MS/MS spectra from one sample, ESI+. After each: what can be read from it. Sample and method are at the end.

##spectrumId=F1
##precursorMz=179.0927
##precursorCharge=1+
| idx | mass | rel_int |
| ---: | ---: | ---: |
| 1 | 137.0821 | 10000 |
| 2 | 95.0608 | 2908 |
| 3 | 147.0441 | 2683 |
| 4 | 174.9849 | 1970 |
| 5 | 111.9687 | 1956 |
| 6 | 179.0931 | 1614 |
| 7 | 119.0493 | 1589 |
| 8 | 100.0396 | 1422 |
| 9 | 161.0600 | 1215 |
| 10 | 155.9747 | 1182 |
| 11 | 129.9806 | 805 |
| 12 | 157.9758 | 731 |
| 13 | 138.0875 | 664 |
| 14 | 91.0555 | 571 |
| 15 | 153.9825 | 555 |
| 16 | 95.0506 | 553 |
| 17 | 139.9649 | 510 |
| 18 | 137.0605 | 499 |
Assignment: Best ion formula, uncertain: C8H11N4O+. (p = 0.80). It comes off at 0.1 min.
Peak formulas, by exact mass: 95.0608 C5H7N2+ (C3H4N2O lost); 137.0821 C6H9N4+ (C2H2O lost); 179.0931 precursor

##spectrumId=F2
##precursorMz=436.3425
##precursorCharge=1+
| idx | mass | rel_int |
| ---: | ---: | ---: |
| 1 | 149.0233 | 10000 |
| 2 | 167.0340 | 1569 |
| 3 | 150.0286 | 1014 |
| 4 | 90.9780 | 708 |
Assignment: C26H46NO4+; most likely C26H42O4 as [M+NH4]+. No structure assigned. (p = 0.84). It comes off at 0.2 min.
Peak formulas, by exact mass: 149.0233 C8H5O3+; 167.0340 C8H7O4+
Chance of each structure for C26H42O4 [M+NH4]+: Dinonyl phthalate, CCCCCCCCCOC(=O)c1ccccc1C(=O)OCCCCCCCCC (10%); dinonan-2-yl benzene-1,3-dicarboxylate, CCCCCCCC(C)OC(=O)c1cccc(C(=O)OC(C)CCCCCCC)c1 (3%); Di(2,6-dimethyl-4-heptyl) phthalate, CC(C)CC(CC(C)C)OC(=O)c1ccccc1C(=O)OC(CC(C)C)CC(C)C (3%); not listed (84%)

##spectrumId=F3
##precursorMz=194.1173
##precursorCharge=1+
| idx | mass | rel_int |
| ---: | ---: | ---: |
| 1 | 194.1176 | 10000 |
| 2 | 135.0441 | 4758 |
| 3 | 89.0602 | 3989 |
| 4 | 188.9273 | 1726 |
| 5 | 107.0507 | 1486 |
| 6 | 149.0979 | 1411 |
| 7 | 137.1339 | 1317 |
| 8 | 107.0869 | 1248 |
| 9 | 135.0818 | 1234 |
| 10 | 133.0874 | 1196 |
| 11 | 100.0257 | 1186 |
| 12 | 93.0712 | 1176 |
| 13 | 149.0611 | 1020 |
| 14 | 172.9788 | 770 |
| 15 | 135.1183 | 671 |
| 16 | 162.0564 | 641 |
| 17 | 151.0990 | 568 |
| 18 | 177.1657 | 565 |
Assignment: C11H16NO2+; most likely C11H15NO2 as [M+H]+. No structure assigned. It comes off at 0.1 min.

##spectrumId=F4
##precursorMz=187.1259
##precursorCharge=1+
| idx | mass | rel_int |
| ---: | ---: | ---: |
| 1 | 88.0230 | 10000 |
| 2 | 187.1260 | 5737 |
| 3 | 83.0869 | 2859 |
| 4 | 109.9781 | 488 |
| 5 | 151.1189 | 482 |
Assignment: The ion is C9H19N2S+. This scan alone may not settle the call. It comes off at 0.4 min.

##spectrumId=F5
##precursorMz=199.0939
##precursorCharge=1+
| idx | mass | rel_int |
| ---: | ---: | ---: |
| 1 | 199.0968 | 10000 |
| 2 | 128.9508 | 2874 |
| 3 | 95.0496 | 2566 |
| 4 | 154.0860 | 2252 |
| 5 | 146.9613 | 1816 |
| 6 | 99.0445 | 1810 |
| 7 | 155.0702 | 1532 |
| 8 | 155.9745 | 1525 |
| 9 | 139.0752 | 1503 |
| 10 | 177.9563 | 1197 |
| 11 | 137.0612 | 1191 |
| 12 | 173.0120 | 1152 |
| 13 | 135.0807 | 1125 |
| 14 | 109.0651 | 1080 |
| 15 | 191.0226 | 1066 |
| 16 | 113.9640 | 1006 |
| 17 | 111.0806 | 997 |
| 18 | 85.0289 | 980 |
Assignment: The ion is C10H15O4+. It comes off at 0.5 min.

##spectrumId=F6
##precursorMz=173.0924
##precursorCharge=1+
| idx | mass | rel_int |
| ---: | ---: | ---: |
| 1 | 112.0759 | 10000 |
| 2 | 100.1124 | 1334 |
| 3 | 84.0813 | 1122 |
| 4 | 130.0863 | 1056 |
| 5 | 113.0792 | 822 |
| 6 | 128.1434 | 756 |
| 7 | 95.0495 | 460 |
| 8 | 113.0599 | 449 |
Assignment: C7H13N2O3+; most likely C7H12N2O3 as [M+H]+. No structure assigned. (p = 0.87). It comes off at 0.5 min.
Peak formulas, by exact mass: 84.0813 C5H10N+ (C2H3NO3 lost); 95.0495 C6H7O+ (CH6N2O2 lost); 112.0759 C6H10NO+ (CH3NO2 lost); 113.0599 C6H9O2+ (CH4N2O lost); 130.0863 C6H12NO2+ (HNCO lost)

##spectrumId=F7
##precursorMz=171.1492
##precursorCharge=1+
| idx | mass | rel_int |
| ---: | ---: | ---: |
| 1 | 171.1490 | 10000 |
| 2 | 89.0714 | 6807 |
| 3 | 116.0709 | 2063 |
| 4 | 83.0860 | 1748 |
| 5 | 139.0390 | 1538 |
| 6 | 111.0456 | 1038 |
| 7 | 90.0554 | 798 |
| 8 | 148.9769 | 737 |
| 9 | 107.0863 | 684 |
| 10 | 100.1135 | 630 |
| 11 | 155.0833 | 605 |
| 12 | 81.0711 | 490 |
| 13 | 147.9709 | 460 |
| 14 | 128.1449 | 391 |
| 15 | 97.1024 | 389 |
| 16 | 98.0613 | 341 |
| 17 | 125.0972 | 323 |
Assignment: C9H19N2O+; most likely C9H18N2O as [M+H]+. No structure assigned. (p = 0.87). It comes off at 0.1 min.
Peak formulas, by exact mass: 83.0860 C6H11+ (C3H8N2O lost); 89.0714 C3H9N2O+ (C6H10 lost); 107.0863 C8H11+ (CH8N2O lost); 171.1490 precursor
Chance of each structure for C9H18N2O [M+H]+: 3-Cyclohexyl-1,1-dimethylurea, CN(C)C(=O)NC1CCCCC1 (24%); 1-Cyclohexyl-3-ethylurea, CCNC(=O)NC1CCCCC1 (5%); not listed (71%)

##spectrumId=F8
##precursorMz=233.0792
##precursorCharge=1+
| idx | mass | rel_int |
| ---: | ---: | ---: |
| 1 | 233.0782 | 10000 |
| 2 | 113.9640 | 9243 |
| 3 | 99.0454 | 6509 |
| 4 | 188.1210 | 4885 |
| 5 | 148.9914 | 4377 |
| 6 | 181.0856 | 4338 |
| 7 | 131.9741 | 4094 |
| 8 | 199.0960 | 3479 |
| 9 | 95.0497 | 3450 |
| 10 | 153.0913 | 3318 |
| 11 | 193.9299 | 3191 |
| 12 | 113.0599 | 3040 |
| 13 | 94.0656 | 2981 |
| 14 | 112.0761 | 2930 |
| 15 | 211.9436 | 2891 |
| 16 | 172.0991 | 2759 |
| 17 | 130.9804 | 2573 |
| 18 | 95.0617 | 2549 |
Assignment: Low-mass fragments fit 113.0599 C6H9O2+, 112.0761 C6H10NO+, 95.0497 C6H7O+, 94.0656 C6H8N+. It comes off at 0.6 min.

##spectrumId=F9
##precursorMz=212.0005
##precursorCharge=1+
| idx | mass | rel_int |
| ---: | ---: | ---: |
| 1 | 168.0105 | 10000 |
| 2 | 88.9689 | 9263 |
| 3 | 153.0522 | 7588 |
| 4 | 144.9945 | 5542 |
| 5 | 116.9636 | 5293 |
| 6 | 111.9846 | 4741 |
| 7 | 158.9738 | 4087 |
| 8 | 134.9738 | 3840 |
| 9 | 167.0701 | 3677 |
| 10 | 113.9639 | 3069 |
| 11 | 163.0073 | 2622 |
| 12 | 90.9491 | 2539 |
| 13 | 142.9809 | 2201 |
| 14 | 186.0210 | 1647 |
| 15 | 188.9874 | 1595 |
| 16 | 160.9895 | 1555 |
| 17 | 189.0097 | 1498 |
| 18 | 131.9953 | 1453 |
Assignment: Reads as iron adduct ion (FeC7H10NO3+). (p = 0.93). It comes off at 0.6 min.

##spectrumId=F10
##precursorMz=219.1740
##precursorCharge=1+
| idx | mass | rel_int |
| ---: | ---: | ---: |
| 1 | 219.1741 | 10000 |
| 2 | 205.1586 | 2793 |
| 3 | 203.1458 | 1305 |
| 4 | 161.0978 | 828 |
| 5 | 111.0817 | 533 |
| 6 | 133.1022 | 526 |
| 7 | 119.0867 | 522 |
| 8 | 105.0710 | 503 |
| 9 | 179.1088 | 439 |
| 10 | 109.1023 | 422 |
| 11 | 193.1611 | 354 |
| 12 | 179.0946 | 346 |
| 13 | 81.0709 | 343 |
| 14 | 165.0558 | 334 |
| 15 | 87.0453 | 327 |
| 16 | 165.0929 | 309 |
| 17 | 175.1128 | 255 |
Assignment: Best ion formula, uncertain: C15H23O+. It comes off at 0.3 min.

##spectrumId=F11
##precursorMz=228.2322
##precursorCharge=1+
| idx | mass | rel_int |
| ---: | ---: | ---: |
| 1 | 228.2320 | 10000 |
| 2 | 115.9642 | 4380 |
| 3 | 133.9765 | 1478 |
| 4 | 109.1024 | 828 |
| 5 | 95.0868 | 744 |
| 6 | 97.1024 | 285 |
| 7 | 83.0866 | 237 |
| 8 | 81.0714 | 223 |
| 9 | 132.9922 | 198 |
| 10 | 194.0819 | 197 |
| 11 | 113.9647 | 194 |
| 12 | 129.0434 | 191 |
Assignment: The ion is C14H30NO+. This scan alone may not settle the call. It comes off at 0.1 min.

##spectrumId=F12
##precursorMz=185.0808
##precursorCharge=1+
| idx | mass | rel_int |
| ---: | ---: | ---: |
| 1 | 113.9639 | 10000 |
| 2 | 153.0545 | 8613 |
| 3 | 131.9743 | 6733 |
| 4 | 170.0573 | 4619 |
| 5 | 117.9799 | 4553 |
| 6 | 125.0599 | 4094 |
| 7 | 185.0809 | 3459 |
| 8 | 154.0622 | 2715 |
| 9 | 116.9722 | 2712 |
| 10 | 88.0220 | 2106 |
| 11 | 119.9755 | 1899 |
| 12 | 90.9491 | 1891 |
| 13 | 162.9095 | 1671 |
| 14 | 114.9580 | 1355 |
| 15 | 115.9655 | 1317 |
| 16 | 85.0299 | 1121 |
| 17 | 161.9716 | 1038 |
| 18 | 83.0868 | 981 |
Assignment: C9H13O4+; most likely C9H12O4 as [M+H]+. No structure assigned. Some main peaks are unassigned, so the spectrum may be mixed. It comes off at 0.1 min.

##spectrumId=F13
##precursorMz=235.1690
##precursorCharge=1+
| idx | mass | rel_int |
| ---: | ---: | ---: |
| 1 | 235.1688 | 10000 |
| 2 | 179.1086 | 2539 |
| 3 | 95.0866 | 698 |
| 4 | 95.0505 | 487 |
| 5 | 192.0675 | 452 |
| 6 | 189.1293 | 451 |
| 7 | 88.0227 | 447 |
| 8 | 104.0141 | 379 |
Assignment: Best ion formula, uncertain: C15H23O2+. It comes off at 0.2 min.

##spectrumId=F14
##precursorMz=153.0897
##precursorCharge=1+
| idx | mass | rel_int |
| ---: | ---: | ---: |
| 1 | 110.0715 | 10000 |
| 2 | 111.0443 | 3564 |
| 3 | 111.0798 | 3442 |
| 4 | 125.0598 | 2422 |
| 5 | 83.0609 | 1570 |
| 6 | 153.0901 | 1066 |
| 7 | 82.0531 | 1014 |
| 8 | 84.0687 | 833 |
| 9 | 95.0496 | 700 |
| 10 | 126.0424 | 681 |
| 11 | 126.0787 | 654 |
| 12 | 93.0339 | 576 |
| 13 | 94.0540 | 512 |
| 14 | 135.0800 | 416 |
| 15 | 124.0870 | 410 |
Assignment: Best ion formula, uncertain: C9H13O2+. It comes off at 0.2 min.

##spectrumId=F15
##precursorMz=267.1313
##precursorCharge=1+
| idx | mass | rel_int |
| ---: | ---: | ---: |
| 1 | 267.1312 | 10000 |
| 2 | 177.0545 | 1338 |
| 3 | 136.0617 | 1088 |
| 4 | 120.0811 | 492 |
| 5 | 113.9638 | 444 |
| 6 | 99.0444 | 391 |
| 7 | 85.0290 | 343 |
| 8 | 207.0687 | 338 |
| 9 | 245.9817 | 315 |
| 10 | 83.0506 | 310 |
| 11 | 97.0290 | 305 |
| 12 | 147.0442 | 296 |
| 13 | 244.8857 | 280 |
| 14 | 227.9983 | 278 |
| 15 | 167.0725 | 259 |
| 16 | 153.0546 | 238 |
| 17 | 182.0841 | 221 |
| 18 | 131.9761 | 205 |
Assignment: Low-mass fragments fit 99.0444 C5H7O2+, 97.0290 C5H5O2+, 85.0290 C4H5O2+. It comes off at 0.5 min.

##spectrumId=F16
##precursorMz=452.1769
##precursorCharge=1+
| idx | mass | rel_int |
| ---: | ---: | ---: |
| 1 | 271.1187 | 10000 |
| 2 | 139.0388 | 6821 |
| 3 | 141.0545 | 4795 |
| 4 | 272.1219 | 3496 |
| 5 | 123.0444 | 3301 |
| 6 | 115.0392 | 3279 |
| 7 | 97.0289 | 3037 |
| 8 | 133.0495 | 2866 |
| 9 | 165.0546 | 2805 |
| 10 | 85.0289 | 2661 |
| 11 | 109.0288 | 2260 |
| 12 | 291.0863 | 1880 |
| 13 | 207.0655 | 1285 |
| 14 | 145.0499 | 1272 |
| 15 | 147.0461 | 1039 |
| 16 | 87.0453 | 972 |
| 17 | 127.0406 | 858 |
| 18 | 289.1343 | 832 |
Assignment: [M+NH4]+ of C18H26O12; a weak lead is COc1cc(OC2OC(COC3OCC(O)(CO)C3O)C(O)C(O)C2O)ccc1O or something close to it. (p = 0.51). It comes off at 0.6 min.
Peak formulas, by exact mass: 85.0289 C4H5O2+; 97.0289 C5H5O2+; 109.0288 C6H5O2+; 115.0392 C5H7O3+; 123.0444 C7H7O2+; 133.0495 C5H9O4+; 139.0388 C7H7O3+; 141.0545 C7H9O3+; 145.0499 C6H9O4+; 165.0546 C9H9O3+; 207.0655 C11H11O4+; 271.1187 C13H19O6+; 291.0863 C15H15O6+

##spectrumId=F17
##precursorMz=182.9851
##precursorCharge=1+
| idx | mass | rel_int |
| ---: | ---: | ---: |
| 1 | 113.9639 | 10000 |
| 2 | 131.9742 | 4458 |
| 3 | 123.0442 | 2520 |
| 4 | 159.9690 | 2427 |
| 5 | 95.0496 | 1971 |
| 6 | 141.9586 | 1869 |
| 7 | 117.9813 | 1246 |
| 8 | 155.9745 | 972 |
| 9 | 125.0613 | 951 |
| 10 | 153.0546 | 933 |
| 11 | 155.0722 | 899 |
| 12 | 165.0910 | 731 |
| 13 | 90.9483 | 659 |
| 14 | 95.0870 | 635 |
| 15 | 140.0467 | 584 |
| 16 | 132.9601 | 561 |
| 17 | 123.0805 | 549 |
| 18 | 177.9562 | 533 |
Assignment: Reads as iron adduct ion (FeC5H7N2O2+). (p = 0.78). It comes off at 0.1 min.

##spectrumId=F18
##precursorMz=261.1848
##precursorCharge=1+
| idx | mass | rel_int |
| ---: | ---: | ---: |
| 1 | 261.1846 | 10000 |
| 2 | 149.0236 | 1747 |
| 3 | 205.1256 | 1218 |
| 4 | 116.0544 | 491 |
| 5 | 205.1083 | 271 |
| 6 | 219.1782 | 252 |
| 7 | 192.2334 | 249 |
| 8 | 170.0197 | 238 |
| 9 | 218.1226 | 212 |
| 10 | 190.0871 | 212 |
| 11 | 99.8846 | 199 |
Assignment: Best ion formula, uncertain: C17H25O2+. This spectrum alone may not be enough to confirm it. It comes off at 0.1 min.

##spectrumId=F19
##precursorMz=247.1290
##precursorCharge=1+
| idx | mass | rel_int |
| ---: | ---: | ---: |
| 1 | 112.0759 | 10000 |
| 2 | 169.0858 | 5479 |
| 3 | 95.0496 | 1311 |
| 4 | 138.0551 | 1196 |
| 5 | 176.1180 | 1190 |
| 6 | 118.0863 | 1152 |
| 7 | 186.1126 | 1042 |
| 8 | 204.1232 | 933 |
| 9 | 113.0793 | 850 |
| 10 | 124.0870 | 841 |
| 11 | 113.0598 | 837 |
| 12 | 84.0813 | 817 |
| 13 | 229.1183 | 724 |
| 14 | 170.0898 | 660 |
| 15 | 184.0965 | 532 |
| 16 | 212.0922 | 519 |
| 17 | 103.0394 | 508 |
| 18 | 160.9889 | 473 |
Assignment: C10H19N2O5+; most likely C10H18N2O5 as [M+H]+. No structure assigned. This scan alone may not settle the call. (p = 0.76). It comes off at 0.5 min.
Peak formulas, by exact mass: 84.0813 C5H10N+; 95.0496 C6H7O+; 103.0394 C4H7O3+; 112.0759 C6H10NO+; 113.0598 C6H9O2+; 118.0863 C5H12NO2+; 138.0551 C7H8NO2+; 169.0858 C9H13O3+ (CH6N2O2 lost); 184.0965 C9H14NO3+ (CH5NO2 lost); 186.1126 C9H16NO3+ (CH3NO2 lost); 204.1232 C9H18NO4+ (HNCO lost); 212.0922 C10H14NO4+ (H2O + NH3 lost); 229.1183 C10H17N2O4+ (H2O lost)
Chance of each structure for C10H18N2O5 [M+H]+: aspartylleucine, CC(C)CC(NC(=O)C(N)CC(=O)O)C(=O)O (22%); Asp-Ile, CCC(C)C(NC(=O)C(N)CC(=O)O)C(=O)O (17%); not listed (61%)

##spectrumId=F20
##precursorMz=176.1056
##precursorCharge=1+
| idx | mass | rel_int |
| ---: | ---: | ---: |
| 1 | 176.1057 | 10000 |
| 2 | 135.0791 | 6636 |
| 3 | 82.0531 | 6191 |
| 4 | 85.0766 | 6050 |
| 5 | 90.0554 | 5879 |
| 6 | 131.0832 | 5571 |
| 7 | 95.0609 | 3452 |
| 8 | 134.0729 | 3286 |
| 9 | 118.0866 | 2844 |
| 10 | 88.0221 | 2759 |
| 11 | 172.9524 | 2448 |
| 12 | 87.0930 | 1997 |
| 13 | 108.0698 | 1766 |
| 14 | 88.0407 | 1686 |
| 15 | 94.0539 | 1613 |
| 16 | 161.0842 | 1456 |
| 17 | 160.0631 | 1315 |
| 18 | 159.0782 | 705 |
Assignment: Losses from the precursor: NH3 to 159.0782. It comes off at 0.1 min.

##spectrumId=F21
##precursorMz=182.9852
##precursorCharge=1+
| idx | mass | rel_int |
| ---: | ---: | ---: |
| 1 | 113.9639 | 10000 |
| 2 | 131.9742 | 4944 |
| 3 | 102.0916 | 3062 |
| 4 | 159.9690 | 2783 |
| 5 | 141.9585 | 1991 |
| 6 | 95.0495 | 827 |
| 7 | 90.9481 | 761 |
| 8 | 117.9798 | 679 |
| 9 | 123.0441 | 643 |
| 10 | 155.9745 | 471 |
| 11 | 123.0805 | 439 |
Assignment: Reads as iron adduct ion (FeC5H7N2O2+). (p = 0.70). It comes off at 0.6 min.

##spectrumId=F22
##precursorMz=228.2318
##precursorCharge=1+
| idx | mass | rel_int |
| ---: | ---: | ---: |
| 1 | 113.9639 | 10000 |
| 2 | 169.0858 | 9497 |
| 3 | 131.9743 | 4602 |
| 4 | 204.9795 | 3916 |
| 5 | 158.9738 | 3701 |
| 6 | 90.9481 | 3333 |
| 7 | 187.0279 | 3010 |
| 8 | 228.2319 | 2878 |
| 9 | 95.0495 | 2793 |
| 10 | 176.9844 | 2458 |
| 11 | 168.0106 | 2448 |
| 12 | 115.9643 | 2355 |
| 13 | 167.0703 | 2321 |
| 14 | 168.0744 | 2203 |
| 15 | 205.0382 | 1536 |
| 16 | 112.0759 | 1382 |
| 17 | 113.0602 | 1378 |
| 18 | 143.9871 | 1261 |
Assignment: Likely inorganic or metal-containing ion. This scan alone may not settle the call. (p = 0.78). It comes off at 0.5 min.

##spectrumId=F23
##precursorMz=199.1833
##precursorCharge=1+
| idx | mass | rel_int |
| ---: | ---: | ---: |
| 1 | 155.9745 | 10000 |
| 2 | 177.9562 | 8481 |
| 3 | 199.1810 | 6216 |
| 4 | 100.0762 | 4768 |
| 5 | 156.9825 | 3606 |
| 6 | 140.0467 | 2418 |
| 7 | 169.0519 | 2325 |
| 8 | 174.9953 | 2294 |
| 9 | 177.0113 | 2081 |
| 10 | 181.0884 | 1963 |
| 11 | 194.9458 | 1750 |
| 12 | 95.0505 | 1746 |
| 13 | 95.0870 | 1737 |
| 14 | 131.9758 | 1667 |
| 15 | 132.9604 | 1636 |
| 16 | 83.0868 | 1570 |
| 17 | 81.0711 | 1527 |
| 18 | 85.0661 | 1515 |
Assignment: Unassigned. It comes off at 0.1 min.

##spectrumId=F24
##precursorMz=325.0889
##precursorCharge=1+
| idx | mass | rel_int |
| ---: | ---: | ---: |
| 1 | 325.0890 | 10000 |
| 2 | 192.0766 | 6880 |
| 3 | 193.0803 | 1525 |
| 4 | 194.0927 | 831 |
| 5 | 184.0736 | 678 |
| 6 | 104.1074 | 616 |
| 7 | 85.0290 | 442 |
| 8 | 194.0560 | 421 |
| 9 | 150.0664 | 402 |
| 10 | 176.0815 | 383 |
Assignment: Best ion formula, uncertain: C13H18NaO8+. (p = 0.85). It comes off at 0.6 min.
Peak formulas, by exact mass: 85.0290 C4H5O2+; 325.0890 precursor

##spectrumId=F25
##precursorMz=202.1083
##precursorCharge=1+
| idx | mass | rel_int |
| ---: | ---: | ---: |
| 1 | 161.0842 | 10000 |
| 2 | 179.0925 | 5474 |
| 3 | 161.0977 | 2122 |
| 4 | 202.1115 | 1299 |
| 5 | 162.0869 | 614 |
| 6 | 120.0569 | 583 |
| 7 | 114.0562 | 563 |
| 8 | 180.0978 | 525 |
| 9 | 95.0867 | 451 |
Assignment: The ion is C10H12N5+. This scan alone may not settle the call. Some main peaks are unassigned, so the spectrum may be mixed. It comes off at 0.3 min.

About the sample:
Source given for the study: environmental samples
Acquired on: Q Exactive
This injection: extract: 50% ethanol swab; material: surface swab; setting: roommates apartment
Dataset: MS Human Habitat Group 4
MassIVE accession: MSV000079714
